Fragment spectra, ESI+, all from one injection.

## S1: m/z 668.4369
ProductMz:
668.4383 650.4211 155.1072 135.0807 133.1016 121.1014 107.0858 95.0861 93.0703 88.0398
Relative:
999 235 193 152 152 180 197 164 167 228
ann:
[precursor] - [C9H15O2+] - - - [C8H11+] [C7H11+] [C7H9+] [C3H6NO2+]
ID: The ion is C36H62NO10+. It comes off at 501 s.

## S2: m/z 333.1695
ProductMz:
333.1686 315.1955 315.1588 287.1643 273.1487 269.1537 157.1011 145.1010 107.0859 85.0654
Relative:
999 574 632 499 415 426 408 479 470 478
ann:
[precursor] - - [C18H23O3+ loss of CH2O2] [C17H21O3+ loss of C2H4O2] [C18H21O2+ loss of CH2O2 + H2O] - - [C8H11+] [C5H9O+]
ID: The ion is C19H25O5+. It comes off at 502 s.

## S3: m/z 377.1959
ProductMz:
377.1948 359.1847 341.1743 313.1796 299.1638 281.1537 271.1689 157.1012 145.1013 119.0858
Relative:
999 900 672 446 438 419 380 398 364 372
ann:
[precursor] - - - - [C19H21O2+ loss of C2H8O4] [C18H23O2+] - - [C9H11+]
ID: Ion C21H29O6+, likely [M+H]+ of C21H28O6; structure open. Likely class: Prenol lipids. It comes off at 503 s.

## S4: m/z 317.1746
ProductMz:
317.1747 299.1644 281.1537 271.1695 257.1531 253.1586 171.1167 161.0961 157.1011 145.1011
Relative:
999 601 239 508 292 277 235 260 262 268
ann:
[precursor] [C19H23O3+ loss of H2O] [C19H21O2+ loss of 2 H2O] [C18H23O2+ loss of CH2O2] - [C18H21O+ loss of CH2O2 + H2O] [C13H15+] - - -
ID: Ion C19H25O4+, likely [M+H]+ of C19H24O4; structure open. It comes off at 503 s.

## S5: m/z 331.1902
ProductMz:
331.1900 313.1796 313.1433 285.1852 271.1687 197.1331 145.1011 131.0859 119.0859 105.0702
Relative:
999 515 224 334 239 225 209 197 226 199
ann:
[precursor] - - [C19H25O2+ loss of CH2O2] - [C15H17+] - [C10H11+] [C9H11+] [C8H9+]
ID: The ion is C20H27O4+. It comes off at 508 s.

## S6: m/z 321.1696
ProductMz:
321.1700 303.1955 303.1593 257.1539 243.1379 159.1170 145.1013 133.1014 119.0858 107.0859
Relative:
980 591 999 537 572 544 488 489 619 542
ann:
[precursor] - [C18H23O4+ loss of H2O] [C17H21O2+ loss of CH2O2 + H2O] [C16H19O2+ loss of C2H6O3] - - - [C9H11+] [C8H11+]
ID: Ion C18H25O5+, likely [M+H]+ of C18H24O5; structure open. It comes off at 509 s.

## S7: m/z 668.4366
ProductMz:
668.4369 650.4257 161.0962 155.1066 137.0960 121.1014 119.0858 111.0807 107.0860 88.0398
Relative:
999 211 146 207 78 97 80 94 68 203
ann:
[precursor] - - [C9H15O2+] [C9H13O+] - [C9H11+] [C7H11O+] [C8H11+] [C3H6NO2+]
ID: The ion is C36H62NO10+. It comes off at 512 s.

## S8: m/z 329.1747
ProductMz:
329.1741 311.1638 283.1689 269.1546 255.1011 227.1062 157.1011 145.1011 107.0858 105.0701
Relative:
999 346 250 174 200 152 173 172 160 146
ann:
[precursor] - - [C18H21O2+ loss of C2H4O2] - - - - [C8H11+] [C8H9+]
ID: The ion is C20H25O4+. It comes off at 519 s.

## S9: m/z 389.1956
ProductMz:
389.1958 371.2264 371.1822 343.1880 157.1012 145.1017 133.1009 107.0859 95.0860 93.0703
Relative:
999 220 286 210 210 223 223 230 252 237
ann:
[precursor] - - - - - - [C8H11+] [C7H11+] [C7H9+]
ID: The ion is C22H29O6+. It comes off at 520 s.

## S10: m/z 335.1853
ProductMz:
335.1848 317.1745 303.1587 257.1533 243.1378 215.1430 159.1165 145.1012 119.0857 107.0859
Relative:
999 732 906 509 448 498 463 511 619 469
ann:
[precursor] - - [C17H21O2+ loss of C2H6O3] [C16H19O2+ loss of C3H8O3] [C15H19O+] - - [C9H11+] [C8H11+]
ID: The ion is C19H27O5+. It comes off at 524 s.

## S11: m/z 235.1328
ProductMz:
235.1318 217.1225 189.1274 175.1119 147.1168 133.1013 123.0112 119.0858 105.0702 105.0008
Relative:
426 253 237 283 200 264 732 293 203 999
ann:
[precursor] [C14H17O2+ loss of H2O] [C13H17O+ loss of CH2O2] [C12H15O+ loss of C2H4O2] [C11H15+ loss of C3H4O3] - - [C9H11+] [C8H9+] -
ID: Tentative composition C14H19O3+. It comes off at 526 s.

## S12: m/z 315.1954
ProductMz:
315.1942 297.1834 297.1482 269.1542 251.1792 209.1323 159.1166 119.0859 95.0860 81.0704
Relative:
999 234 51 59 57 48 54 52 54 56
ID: Precursor loses C2H6O to 269.1542, CH2O2 + H2O to 251.1792. By mass alone: 119.0859 C9H11+, 95.0860 C7H11+, 81.0704 C6H9+. Formula: undetermined. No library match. It comes off at 527 s.

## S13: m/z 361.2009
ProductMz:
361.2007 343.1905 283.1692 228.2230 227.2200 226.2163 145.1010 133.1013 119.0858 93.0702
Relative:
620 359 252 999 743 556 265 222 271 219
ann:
[precursor] [C21H27O4+ loss of H2O] [C19H23O2+ loss of C2H6O3] - - - - - [C9H11+] [C7H9+]
ID: The ion is C21H29O5+. It comes off at 539 s.

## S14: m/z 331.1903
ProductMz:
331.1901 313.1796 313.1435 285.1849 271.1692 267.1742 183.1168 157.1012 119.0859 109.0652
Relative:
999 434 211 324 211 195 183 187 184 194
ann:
[precursor] - - [C19H25O2+ loss of CH2O2] [C18H23O2+ loss of C2H4O2] [C19H23O+ loss of CH2O2 + H2O] [C14H15+] - [C9H11+] [C7H9O+]
ID: The ion is C20H27O4+. It comes off at 540 s.

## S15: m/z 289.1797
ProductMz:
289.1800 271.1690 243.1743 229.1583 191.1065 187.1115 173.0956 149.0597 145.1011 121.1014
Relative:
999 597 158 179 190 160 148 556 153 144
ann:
[precursor] [C18H23O2+ loss of H2O] [C17H23O+ loss of CH2O2] [C16H21O+ loss of C2H4O2] [C12H15O2+ loss of C6H10O] [C13H15O+] - [C9H9O2+] - -
ID: Ion C18H25O3+, likely [M+H]+ of C18H24O3; structure open. It comes off at 541 s.

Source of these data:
Source given for the study: environmental samples
Acquired on: Q Exactive
Preparation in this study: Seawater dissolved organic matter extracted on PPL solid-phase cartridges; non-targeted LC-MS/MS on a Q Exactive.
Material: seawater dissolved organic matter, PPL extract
Extract: PPL solid-phase extraction
Setting: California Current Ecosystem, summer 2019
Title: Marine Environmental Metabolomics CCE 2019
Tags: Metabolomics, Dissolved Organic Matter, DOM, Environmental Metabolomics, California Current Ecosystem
